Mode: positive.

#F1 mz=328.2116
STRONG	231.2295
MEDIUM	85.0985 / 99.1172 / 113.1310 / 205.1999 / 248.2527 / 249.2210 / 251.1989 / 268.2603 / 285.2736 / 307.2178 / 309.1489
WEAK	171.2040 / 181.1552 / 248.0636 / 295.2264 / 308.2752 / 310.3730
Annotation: Mass differences fit SO3 to 248.2527. Fragments with one fitting formula: 113.1310 C8H17+, 99.1172 C7H15+. Retention time: 5.7 min.

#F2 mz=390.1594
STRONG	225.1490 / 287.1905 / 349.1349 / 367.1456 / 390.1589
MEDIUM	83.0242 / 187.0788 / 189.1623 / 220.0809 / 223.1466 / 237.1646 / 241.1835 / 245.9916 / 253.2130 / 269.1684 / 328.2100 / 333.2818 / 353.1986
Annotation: Mass differences fit C8H13NO5 to 187.0788. Fragments with one fitting formula: 83.0242 C3H3N2O+. Retention time: 5.8 min.

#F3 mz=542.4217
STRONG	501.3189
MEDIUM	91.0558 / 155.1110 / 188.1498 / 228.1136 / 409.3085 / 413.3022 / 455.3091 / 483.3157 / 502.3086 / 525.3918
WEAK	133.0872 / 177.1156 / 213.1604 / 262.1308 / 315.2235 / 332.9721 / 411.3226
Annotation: Mass differences fit NH3 to 525.3918. Retention time: 5.9 min.

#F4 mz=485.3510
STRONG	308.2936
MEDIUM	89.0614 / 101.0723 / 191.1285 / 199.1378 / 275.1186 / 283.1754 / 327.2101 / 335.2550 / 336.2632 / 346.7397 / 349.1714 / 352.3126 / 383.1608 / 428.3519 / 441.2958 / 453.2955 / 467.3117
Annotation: Fragments with one fitting formula: 101.0723 C4H9N2O+, 89.0614 C4H9O2+. Retention time: 5.9 min.

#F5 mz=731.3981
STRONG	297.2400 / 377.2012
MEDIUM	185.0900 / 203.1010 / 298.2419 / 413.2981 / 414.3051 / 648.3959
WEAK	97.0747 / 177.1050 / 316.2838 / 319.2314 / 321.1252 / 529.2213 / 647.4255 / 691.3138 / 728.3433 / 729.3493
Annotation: Best ion formula, uncertain: C32H68NaO12S2+. A better scan would help confirm this. Retention time: 5.9 min.

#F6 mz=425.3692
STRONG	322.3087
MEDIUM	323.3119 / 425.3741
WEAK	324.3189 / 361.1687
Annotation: [M+H]+ of C25H48N2O3; a weak lead is CCCCCCCCC=CCCCCCCCC(=O)NCCC[N+](C)(C)CC(=O)[O-] or something close to it. Retention time: 6.0 min.
Peak formulas, by exact mass: m/z 425.3741 C25H49N2O3+ (precursor) | m/z 322.3087 C21H40NO+
Chance of each structure for C25H48N2O3 [M+H]+: CCCCCCCCC=CCCCCCCCC(=O)NCCC[N+](C)(C)CC(=O)[O-] (0.69) | not listed (0.31)

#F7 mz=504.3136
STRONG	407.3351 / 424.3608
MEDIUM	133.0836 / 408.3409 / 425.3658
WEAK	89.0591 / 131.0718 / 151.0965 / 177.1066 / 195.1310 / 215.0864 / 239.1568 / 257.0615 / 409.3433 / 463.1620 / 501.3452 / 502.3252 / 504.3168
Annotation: [M+NH4]+ of C22H46O9S; a weak lead is C12-alkyl-5-ethoxy-sulfate, CCCCCCCCCCCCOCCOCCOCCOCCOCCOS(=O)(=O)O or something close to it. Retention time: 6.2 min.

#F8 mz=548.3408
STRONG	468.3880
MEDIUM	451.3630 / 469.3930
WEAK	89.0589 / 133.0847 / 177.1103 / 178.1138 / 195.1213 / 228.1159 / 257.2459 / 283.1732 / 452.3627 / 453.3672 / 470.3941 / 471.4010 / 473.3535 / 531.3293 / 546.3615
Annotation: Best ion formula, uncertain: C24H54NO10S+. Retention time: 6.2 min.

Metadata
Species: Homo sapiens
Mass spectrometer: maXis
Preparation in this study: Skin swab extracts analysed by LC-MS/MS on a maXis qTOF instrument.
Material: skin swab extract
Data set: skin swabs
Tags: skin swabs, lesions
